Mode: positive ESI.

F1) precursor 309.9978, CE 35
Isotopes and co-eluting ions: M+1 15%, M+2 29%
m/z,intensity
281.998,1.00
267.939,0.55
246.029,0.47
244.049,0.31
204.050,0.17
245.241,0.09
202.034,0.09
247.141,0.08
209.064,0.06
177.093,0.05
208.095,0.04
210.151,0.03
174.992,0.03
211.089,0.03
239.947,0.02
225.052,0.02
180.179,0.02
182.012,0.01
Reads as inorganic or metal-containing ion. A better scan would help confirm this. (p = 0.78). Retention time: 3309 s.

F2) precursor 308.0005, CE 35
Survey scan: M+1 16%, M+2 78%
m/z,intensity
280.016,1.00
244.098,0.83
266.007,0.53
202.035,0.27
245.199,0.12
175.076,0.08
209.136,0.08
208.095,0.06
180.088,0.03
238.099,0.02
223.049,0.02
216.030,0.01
Reads as inorganic or metal-containing ion. A better scan would help confirm this. (p = 0.78). Retention time: 3310 s.

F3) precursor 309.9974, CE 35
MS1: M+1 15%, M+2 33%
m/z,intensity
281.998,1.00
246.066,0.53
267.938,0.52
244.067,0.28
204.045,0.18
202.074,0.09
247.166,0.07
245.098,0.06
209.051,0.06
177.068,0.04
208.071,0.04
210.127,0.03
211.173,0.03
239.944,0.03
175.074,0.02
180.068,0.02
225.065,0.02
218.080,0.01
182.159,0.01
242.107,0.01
Reads as inorganic or metal-containing ion. A better scan would help confirm this. (p = 0.78). Retention time: 3310 s.

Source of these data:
Species named by the depositors: Brassica oleracea var. capitata
Acquired on: LTQ-FT (Thermo Fisher Scientific)
Run details: organism: Brassica oleracea var. capitata; tissue: leaf; cultivar: Teruyoshi
Study: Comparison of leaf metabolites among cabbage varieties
